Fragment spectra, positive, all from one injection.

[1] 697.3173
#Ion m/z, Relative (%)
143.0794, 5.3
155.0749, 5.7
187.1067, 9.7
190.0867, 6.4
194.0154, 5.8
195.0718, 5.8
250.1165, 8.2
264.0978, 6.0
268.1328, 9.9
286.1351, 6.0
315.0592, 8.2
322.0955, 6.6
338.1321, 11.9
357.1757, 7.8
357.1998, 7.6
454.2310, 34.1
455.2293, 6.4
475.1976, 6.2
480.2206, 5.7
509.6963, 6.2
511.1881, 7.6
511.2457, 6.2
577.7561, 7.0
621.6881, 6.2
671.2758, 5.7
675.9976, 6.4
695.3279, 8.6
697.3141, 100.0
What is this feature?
Best ion formula, uncertain: C29H45N8O12+. A better scan would help confirm this. Estimated probability 0.58. tR 2.2 min.
Peak assignments: 187.1067 C8H15N2O3+ | 250.1165 C12H16N3O3+ | 268.1328 C17H18NO2+ | 286.1351 C7H20N5O7+ | 338.1321 C15H20N3O6+ | 697.3141 precursor

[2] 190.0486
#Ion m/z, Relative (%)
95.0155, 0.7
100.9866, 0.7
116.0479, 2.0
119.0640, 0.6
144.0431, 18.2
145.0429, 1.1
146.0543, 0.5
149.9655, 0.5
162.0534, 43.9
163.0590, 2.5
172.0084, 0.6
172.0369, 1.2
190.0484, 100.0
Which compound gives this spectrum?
[M+H]+ of C10H7NO3, probably Kynurenic acid, O=C(O)c1cc(=O)c2ccccc2[nH]1. Likely class: Quinolines and derivatives. Estimated probability 0.79. tR 2.3 min.
Ranked candidates for C10H7NO3 [M+H]+: Kynurenic acid, O=C(O)c1cc(=O)c2ccccc2[nH]1 (0.79) | 8-hydroxy-2-quinolinecarboxylic acid, O=C(O)c1ccc2cccc(O)c2n1 (0.05) | something else (0.16)
Peak assignments: 116.0479 C8H6N+ | 144.0431 C9H6NO+ | 162.0534 C9H8NO2+ | 190.0484 precursor

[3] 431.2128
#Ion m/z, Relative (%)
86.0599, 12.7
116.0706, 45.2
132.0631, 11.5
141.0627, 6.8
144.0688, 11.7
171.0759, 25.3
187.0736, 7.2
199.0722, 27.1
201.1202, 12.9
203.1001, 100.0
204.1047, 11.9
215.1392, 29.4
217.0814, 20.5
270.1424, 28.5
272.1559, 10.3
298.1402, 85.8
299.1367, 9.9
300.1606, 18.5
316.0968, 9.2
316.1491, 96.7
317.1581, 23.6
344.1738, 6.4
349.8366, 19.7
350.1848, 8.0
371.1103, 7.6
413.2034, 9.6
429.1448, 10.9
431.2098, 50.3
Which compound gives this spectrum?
Best ion formula, uncertain: C18H31N4O8+. Estimated probability 0.55. tR 2.3 min.
Peak assignments: 86.0599 C4H8NO+ | 116.0706 C5H10NO2+ | 171.0759 C7H11N2O3+ | 187.0736 C12H11O2+ | 199.0722 C11H9N3O+• | 215.1392 C13H17N3+• | 217.0814 C8H13N2O5+ | 270.1424 C12H20N3O4+ | 299.1367 C17H19N2O3+ | 316.1491 C13H22N3O6+ | 431.2098 precursor

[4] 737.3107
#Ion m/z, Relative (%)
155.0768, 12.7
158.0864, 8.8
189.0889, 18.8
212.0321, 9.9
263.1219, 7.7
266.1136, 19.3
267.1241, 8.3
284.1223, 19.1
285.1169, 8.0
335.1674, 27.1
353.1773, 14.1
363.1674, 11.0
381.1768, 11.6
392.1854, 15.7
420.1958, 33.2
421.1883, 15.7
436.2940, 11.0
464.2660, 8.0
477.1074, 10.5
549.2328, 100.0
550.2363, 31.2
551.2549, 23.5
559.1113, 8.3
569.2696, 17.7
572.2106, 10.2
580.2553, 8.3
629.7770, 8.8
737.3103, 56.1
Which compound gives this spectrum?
Tentative formulas, best first: C35H49N2O15+ (score 0.10, explains 92%). tR 2.3 min.

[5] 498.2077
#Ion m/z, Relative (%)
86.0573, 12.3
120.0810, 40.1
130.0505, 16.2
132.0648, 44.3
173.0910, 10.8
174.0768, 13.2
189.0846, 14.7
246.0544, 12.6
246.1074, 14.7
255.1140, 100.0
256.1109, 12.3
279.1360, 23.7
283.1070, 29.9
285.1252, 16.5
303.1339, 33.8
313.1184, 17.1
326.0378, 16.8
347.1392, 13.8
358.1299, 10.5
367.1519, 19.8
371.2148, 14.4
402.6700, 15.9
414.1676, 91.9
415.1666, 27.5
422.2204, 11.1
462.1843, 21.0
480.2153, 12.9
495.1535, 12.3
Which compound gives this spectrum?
Neutral losses: 2 H2O to 462.1843. Low-mass fragments fit 173.0910 C7H13N2O3+, 132.0648 C5H10NO3+, 120.0810 C8H10N+. Often a marker: 120.0810 (phenylalanine immonium); isomers are possible. tR 2.3 min.

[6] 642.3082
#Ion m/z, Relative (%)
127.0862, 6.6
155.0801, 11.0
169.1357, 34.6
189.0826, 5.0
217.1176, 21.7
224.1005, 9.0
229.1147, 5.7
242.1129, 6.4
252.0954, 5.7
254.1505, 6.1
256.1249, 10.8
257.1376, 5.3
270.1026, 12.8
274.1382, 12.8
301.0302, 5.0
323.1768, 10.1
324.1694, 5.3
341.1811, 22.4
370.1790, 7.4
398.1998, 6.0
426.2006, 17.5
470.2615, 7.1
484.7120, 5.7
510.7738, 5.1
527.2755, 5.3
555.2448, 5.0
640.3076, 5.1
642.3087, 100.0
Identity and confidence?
Ion C27H44N7O11+, likely [M+H]+ of C27H43N7O11; structure open. Estimated probability 0.71. tR 2.3 min.
Peak assignments: 127.0862 C6H11N2O+ | 155.0801 C7H11N2O2+ | 229.1147 C8H15N5O3+• | 252.0954 C11H14N3O4+ | 324.1694 C19H22N3O2+ | 341.1811 C15H25N4O5+ | 642.3087 precursor

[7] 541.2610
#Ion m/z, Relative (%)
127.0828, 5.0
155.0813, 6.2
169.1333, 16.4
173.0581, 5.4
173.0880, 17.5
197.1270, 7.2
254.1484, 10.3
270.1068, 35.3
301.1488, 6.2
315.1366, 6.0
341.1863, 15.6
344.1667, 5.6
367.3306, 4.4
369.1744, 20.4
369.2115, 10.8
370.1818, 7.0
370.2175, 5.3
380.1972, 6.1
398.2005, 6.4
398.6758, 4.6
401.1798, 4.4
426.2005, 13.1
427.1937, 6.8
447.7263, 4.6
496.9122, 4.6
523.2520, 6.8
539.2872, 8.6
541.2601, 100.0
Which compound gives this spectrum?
Ion C23H37N6O9+, likely [M+H]+ of C23H36N6O9; structure open. Likely class: Polypeptides. A better scan would help confirm this. Estimated probability 0.91. tR 2.4 min.
Peak assignments: 155.0813 C7H11N2O2+ | 169.1333 C9H17N2O+ | 173.0581 C11H9O2+ | 197.1270 C10H17N2O2+ | 254.1484 C12H20N3O3+ | 270.1068 C11H16N3O5+ | 369.1744 C16H25N4O6+ | 370.1818 C13H28N3O9+ | 398.2005 C17H28N5O6+ | 426.2005 C21H26N6O4+• | 541.2601 precursor

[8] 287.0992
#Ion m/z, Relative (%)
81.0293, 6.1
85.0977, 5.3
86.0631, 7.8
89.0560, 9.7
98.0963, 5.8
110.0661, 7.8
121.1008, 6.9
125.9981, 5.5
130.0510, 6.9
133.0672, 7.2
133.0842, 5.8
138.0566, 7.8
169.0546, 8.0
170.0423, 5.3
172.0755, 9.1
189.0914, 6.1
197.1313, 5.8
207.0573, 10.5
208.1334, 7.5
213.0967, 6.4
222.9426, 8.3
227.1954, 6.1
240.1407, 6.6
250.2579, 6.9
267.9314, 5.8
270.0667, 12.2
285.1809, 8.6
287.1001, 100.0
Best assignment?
Ion formula C13H16N2NaO4+; adduct and structure open. Another ion of the same compound would help confirm this. tR 2.4 min.

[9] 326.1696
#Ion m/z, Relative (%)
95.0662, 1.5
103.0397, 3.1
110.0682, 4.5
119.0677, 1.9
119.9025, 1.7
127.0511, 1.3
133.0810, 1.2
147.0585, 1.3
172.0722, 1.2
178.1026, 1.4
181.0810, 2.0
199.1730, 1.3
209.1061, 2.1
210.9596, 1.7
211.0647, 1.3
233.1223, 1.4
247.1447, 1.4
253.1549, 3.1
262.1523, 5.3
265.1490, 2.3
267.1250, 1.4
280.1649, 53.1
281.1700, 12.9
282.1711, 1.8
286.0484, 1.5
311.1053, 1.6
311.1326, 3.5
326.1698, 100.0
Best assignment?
Best ion formula, uncertain: C15H24N3O5+. Another ion of the same compound would help confirm this. Estimated probability 0.52. tR 2.4 min.
Peak assignments: 262.1523 C14H20N3O2+ | 280.1649 C14H22N3O3+ | 326.1698 precursor

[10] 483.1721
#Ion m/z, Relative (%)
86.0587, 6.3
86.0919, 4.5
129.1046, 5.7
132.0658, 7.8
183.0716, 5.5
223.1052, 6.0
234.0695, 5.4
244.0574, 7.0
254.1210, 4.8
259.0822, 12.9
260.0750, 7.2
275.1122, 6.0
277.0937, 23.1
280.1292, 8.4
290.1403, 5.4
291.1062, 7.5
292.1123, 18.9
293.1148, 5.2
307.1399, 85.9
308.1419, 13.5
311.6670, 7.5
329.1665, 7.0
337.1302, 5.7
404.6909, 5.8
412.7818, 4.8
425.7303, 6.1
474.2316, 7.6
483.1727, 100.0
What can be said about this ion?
Best ion formula, uncertain: C20H32KN2O9+. Another ion of the same compound would help confirm this. Estimated probability 0.64. tR 2.4 min.
Peak assignments: 86.0587 C4H8NO+ | 223.1052 C11H15N2O3+ | 244.0574 C8H15KNO5+ | 254.1210 C9H20NO7+ | 259.0822 C12H16KN2O2+ | 260.0750 C10H14NO7+ | 275.1122 C12H19O7+ | 277.0937 C12H18KN2O3+ | 280.1292 C13H23KNO3+ | 291.1062 C12H19O8+ | 307.1399 C14H24KN2O3+ | 337.1302 C18H22KN2O2+ | 483.1727 precursor

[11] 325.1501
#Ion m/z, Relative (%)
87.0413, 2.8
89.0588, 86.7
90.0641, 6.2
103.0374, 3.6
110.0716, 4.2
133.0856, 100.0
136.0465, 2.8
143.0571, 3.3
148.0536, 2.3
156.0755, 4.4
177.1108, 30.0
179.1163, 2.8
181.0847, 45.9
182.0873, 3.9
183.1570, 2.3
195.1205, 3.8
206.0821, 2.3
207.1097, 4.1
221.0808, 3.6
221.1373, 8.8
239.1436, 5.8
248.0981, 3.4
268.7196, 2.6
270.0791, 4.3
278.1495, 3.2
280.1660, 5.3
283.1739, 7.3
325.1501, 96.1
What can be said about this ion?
Best ion formula, uncertain: C14H21N4O5+. A better scan would help confirm this. Estimated probability 0.79. tR 2.5 min.
Peak assignments: 89.0588 C4H9O2+ | 133.0856 C6H13O3+ | 156.0755 C6H10N3O2+ | 177.1108 C8H17O4+ | 181.0847 C10H13O3+ | 325.1501 precursor

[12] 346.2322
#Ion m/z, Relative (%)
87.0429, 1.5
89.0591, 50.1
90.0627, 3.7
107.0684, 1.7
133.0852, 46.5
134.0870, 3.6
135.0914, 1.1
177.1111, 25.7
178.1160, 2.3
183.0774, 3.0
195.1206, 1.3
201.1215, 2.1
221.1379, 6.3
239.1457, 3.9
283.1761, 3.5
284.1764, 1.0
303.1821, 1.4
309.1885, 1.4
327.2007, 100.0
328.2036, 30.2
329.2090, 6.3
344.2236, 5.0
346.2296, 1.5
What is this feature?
Low-mass fragments fit 133.0852 C6H13O3+, 89.0591 C4H9O2+. Often a marker: 133.0852 (polyethylene glycol unit), 89.0591 (polyethylene glycol unit); isomers are possible. tR 2.5 min.

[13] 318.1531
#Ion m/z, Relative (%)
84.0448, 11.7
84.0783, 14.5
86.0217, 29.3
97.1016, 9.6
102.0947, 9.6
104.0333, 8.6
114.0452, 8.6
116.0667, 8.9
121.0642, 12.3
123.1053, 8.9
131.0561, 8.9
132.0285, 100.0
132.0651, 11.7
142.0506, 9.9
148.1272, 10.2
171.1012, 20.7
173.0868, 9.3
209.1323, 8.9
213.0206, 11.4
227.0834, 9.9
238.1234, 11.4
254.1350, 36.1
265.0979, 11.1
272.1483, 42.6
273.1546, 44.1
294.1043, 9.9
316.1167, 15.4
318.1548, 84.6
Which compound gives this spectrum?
Low-mass fragments fit 171.1012 C9H15O3+, 132.0651 C5H10NO3+, 121.0642 C8H9O+, 104.0333 C3H6NO3+, 84.0448 C4H6NO+. tR 2.5 min.

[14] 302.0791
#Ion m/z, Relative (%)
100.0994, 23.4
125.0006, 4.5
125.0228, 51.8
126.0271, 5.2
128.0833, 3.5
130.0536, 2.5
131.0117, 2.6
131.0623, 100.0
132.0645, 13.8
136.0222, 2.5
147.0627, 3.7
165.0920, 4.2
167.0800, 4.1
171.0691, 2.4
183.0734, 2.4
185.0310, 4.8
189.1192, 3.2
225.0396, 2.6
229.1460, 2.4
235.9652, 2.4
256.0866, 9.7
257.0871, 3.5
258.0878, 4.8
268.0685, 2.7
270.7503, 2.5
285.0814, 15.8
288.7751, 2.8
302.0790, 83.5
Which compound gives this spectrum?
[M+H]+ of C11H15N3O5S, probably CNC(=C[N+](=O)[O-])NCCSCc1ccc(C(=O)O)o1. Likely class: Furans. Estimated probability 0.74. tR 2.5 min.
Ranked candidates for C11H15N3O5S [M+H]+: CNC(=C[N+](=O)[O-])NCCSCc1ccc(C(=O)O)o1 (0.74) | something else (0.26)
Peak assignments: 125.0228 C6H5O3+ (piece *Cc1ccc(C(=O)O)o1) | 131.0623 C5H11N2S+ | 167.0800 C8H11N2O2+ | 258.0878 C10H16N3O3S+ | 302.0790 precursor

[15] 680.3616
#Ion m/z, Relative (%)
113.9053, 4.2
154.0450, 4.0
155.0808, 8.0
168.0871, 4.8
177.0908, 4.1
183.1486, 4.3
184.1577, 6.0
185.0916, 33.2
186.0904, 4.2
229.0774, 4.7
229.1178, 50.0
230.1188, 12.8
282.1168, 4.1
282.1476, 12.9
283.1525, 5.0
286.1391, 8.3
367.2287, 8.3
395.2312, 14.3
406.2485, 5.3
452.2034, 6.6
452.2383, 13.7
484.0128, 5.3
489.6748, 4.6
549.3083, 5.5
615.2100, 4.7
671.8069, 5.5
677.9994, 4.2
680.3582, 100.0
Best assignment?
Low-mass fragments fit 155.0808 C7H11N2O2+. tR 2.6 min.

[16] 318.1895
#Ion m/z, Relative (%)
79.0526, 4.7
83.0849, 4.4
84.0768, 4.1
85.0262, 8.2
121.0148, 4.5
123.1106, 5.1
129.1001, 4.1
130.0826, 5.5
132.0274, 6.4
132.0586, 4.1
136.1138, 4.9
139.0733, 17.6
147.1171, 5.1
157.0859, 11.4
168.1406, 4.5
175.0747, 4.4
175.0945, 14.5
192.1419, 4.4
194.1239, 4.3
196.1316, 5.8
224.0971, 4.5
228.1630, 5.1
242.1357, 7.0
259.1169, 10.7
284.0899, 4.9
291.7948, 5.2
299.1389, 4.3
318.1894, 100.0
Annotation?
Best ion formula, uncertain: C15H28NO6+. A better scan would help confirm this. tR 2.6 min.

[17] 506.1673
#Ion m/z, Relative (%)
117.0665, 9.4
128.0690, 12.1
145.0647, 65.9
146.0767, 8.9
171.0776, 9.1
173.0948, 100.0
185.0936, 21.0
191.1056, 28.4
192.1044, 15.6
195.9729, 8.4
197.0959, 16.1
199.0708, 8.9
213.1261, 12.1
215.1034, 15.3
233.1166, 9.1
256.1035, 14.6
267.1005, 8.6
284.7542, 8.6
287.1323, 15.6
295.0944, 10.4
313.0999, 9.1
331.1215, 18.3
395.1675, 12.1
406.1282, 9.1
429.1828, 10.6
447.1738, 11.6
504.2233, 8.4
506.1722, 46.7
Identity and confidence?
Tentative formulas, best first: C23H29N3O8P+ (score 0.16, explains 93%). tR 2.6 min.

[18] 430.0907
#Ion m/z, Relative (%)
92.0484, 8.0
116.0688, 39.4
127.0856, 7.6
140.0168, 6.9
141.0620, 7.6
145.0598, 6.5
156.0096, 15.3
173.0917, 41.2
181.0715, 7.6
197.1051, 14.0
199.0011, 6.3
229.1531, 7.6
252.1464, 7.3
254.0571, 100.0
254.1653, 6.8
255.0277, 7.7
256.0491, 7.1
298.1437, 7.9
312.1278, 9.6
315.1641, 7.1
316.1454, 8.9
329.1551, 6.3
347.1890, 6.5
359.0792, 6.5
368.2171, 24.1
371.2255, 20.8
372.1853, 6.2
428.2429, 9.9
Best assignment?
Tentatively Cc1cc(N(C2OC(C(=O)O)C(O)C(O)C2O)S(=O)(=O)c2ccc(N)cc2)no1 (C16H19N3O9S, [M+H]+). A better scan would help confirm this. Estimated probability 0.66. tR 2.6 min.
Ranked candidates for C16H19N3O9S [M+H]+: Cc1cc(N(C2OC(C(=O)O)C(O)C(O)C2O)S(=O)(=O)c2ccc(N)cc2)no1 (0.66) | Cc1cc(N(C(=O)C2OC(O)C(O)C(O)C2O)S(=O)(=O)c2ccc(N)cc2)no1 (0.03) | something else (0.31)
Peak assignments: 92.0484 C6H6N+ | 127.0856 C6H11N2O+ | 145.0598 C5H9N2O3+ | 156.0096 C6H6NO2S+ | 173.0917 C7H13N2O3+ | 197.1051 C13H13N2+ | 254.0571 C10H12N3O3S+ | 359.0792 C15H19O8S+

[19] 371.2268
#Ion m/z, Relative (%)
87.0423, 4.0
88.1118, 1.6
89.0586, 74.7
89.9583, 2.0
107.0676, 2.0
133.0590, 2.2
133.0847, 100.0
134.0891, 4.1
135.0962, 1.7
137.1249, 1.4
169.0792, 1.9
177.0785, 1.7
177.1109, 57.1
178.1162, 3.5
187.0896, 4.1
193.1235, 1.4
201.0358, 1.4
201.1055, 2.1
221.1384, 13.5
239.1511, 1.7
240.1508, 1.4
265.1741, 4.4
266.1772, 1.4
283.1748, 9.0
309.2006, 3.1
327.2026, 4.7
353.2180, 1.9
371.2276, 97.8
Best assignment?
[M+H]+ of C16H34O9, probably Octaethylene glycol, OCCOCCOCCOCCOCCOCCOCCOCCO. Likely class: Organooxygen compounds. Estimated probability 0.89. tR 2.7 min.
Ranked candidates for C16H34O9 [M+H]+: Octaethylene glycol, OCCOCCOCCOCCOCCOCCOCCOCCO (0.89) | something else (0.11)
Peak assignments: 89.0586 C4H9O2+ (piece *CCOCCO) | 133.0847 C6H13O3+ (piece *CCOCCOCCO) | 177.1109 C8H17O4+ (piece *CCOCCOCCOCCO) | 221.1384 C10H21O5+ (piece *CCOCCOCCOCCOCCO) | 283.1748 C12H27O7+ (piece *OCCOCCOCCOCCOCCOCCO) | 371.2276 precursor

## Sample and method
Source: Homo sapiens
Acquired on: maXis
Study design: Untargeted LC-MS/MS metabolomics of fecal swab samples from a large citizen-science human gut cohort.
Material: feces
Extract: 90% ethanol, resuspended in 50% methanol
Project: AmericanGut3K dataset
MassIVE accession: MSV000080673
